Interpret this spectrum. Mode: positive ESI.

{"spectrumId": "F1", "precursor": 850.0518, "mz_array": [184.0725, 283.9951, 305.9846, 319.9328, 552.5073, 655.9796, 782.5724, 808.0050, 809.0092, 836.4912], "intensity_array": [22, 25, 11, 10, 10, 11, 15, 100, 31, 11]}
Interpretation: Precursor loses C3H6 to 808.0050. It comes off at 609 s.

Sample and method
Sample origin: Mus musculus
MS platform: Bruker impact HD (Q-TOF)
Study design: Untargeted metabolomics of maternal and fetal samples from mice at embryonic day 15.5 in a maternal immune stimulation (MIA) pregnancy model.
Time: embryonic day 15.5
Data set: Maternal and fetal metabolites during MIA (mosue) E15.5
